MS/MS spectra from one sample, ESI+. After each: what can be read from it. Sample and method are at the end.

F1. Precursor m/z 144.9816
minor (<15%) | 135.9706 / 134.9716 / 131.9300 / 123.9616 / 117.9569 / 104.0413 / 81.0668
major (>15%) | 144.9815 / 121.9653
Reads as inorganic or metal-containing ion. (p = 0.80). Eluted at 10.3 min.

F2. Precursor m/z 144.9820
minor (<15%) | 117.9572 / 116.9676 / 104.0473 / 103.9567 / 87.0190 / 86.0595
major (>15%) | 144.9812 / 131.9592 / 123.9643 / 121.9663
Reads as inorganic or metal-containing ion. (p = 0.80). Eluted at 10.3 min.

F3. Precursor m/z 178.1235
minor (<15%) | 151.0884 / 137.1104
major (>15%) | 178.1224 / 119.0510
Best ion formula, uncertain: C11H16NO+. A better scan would help confirm this. Eluted at 10.7 min.

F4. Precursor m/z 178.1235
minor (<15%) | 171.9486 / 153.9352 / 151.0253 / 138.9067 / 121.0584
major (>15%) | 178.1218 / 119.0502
Neutral losses: C3H9N to 119.0502. Ion formula C11H16NO+; adduct and structure open. A better scan would help confirm this. Eluted at 10.7 min.

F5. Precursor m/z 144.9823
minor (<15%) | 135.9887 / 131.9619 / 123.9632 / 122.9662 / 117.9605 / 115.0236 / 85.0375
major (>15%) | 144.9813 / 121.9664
Reads as inorganic or metal-containing ion. (p = 0.80). Eluted at 10.9 min.

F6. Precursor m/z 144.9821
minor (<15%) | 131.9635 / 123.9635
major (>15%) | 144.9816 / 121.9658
Reads as inorganic or metal-containing ion. (p = 0.80). Eluted at 10.9 min.

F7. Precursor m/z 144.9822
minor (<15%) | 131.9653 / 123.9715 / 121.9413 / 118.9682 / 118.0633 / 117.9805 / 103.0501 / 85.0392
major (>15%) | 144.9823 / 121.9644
Reads as inorganic or metal-containing ion. (p = 0.80). Eluted at 10.9 min.

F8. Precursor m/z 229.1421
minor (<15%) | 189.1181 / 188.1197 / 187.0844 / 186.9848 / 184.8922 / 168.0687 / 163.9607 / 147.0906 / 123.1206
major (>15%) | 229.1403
Formula: undetermined. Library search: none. Eluted at 11.1 min.

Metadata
Sample origin: Mus musculus
MS platform: maXis
Health: autism spectrum disorder model
Project: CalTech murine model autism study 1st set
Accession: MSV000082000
